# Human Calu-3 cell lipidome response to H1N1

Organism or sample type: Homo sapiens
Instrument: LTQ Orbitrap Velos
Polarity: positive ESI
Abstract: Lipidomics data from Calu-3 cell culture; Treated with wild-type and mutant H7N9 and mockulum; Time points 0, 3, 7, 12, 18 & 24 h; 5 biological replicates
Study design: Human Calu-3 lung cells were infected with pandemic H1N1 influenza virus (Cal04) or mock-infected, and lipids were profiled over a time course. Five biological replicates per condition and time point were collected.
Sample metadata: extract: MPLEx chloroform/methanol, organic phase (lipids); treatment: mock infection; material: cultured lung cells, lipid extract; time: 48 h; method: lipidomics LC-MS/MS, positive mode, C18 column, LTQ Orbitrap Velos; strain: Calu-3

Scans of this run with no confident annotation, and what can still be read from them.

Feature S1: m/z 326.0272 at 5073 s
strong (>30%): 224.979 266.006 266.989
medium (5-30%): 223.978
Reads as inorganic or metal-containing ion. This scan alone may not settle the call. Estimated probability 0.78.

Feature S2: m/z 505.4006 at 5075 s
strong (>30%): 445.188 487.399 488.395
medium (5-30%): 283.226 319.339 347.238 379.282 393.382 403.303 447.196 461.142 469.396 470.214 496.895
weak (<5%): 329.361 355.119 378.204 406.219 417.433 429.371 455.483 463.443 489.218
Tentative composition C30H53N2O4+. This scan alone may not settle the call.

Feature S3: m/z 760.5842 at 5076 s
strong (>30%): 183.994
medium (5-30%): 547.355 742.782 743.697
A weak lead: PC 34:1, C42H82NO8P, [M+H]+. This scan alone may not settle the call. Estimated probability 0.53.

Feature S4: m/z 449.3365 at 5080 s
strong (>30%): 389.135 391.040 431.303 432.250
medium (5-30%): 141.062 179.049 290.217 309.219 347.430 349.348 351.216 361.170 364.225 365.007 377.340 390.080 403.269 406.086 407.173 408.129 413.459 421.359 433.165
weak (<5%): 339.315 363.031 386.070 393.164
Tentative composition C26H45N2O4+. This scan alone may not settle the call.

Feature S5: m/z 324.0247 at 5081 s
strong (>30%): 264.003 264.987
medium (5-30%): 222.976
Losses from the precursor: C2H4O2 to 264.003. Candidate ion formulas, none certain: C8H16KNO8P+ (score 0.33, explains 100%). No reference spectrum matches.

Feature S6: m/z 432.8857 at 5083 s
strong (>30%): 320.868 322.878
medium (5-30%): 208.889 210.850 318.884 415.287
Reads as inorganic or metal-containing ion. This scan alone may not settle the call. Estimated probability 0.78.

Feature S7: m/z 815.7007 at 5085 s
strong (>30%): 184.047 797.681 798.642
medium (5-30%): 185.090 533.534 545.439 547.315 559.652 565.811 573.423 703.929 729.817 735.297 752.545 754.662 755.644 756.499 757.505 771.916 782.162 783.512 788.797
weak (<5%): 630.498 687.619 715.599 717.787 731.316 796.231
Tentative composition C47H96N2O6P+.

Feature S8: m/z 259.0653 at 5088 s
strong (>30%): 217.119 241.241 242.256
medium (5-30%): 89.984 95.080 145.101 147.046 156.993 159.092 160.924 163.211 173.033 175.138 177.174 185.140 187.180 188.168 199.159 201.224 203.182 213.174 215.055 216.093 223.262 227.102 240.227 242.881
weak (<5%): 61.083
By mass alone: 159.092 C10H11N2+. No formula scored well. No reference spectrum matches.

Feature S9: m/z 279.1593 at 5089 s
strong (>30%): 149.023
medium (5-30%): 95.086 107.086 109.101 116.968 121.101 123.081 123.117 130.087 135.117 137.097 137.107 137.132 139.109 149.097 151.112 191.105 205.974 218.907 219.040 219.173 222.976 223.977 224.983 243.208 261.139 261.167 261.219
C16H23O4+; most likely C16H22O4 as [M+H]+. No structure assigned. Estimated probability 0.70.
Fragment ions: 151.112 C10H15O+; 149.097 C10H13O+; 149.023 C8H5O3+; 137.132 C10H17+; 137.097 C9H13O+; 135.117 C10H15+; 123.117 C9H15+; 123.081 C8H11O+; 121.101 C9H13+; 109.101 C8H13+; 107.086 C8H11+; 95.086 C7H11+
Chance of each structure for C16H22O4 [M+H]+: Dibutyl phthalate, CCCCOC(=O)c1ccccc1C(=O)OCCCC: 9%; Octyl hydrogen phthalate, CCCCCCCCOC(=O)c1ccccc1C(=O)O: 3%; not listed: 88%

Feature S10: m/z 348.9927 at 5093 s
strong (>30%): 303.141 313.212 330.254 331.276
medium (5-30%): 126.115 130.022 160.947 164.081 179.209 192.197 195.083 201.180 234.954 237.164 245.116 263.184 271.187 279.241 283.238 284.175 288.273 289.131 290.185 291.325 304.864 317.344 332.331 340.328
Reads as inorganic or metal-containing ion. This scan alone may not settle the call. Estimated probability 0.78.

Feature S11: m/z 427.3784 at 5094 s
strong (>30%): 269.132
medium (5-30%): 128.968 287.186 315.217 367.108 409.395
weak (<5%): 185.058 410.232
Composition C26H51O4+; not identified further. This scan alone may not settle the call. Much of the strong signal is not assigned to this ion.

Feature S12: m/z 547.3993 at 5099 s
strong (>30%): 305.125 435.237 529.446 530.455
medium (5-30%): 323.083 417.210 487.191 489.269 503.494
Composition C33H55O6+; not identified further. This scan alone may not settle the call. Much of the strong signal is not assigned to this ion.

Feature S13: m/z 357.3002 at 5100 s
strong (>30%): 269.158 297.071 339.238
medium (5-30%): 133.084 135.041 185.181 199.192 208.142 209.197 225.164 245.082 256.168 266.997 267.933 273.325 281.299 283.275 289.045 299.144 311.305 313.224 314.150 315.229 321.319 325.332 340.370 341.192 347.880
Tentative composition C21H41O4+. This scan alone may not settle the call.

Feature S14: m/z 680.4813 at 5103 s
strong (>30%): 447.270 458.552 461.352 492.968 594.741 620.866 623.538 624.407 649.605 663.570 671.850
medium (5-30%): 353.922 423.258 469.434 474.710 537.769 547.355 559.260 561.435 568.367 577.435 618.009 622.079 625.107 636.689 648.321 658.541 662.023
Tentative composition C42H67NO4P+. This ion alone may not settle the call.

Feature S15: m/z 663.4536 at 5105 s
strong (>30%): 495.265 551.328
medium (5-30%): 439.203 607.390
[M+H]+ of C42H63O4P, probably Tris(2,4-di-tert-butylphenyl)phosphate, CC(C)(C)c1ccc(OP(=O)(Oc2ccc(C(C)(C)C)cc2C(C)(C)C)Oc2ccc(C(C)(C)C)cc2C(C)(C)C)c(C(C)(C)C)c1. Likely class: Organic phosphoric acids and derivatives. Estimated probability 0.80.
Fragment ions: 607.390 C38H56O4P+ (loss of C4H8); 551.328 C34H48O4P+; 495.265 C30H40O4P+; 439.203 C26H32O4P+
Chance of each structure for C42H63O4P [M+H]+: Tris(2,4-di-tert-butylphenyl)phosphate, CC(C)(C)c1ccc(OP(=O)(Oc2ccc(C(C)(C)C)cc2C(C)(C)C)Oc2ccc(C(C)(C)C)cc2C(C)(C)C)c(C(C)(C)C)c1: 80%; tris(3,5-ditert-butylphenyl) phosphate, CC(C)(C)c1cc(OP(=O)(Oc2cc(C(C)(C)C)cc(C(C)(C)C)c2)Oc2cc(C(C)(C)C)cc(C(C)(C)C)c2)cc(C(C)(C)C)c1: 4%; not listed: 16%

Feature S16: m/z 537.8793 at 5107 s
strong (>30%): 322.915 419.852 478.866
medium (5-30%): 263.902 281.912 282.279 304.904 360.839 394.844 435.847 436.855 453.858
Reads as inorganic or metal-containing ion. Estimated probability 0.80.

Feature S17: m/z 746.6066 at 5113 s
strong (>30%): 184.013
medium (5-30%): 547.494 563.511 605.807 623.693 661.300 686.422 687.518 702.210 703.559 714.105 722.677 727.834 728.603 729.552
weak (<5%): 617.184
Tentative composition C42H85NO7P+.

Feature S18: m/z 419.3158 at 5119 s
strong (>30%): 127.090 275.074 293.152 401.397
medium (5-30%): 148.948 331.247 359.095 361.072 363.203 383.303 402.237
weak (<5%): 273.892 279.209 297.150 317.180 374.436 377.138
Tentative composition C26H43O4+. This scan alone may not settle the call. Much of the strong signal is not assigned to this ion.

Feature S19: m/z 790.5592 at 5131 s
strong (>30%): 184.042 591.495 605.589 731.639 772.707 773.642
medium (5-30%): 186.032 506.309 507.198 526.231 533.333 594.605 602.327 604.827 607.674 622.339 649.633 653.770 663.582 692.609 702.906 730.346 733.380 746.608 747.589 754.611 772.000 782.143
Tentative composition C42H81NO10P+.
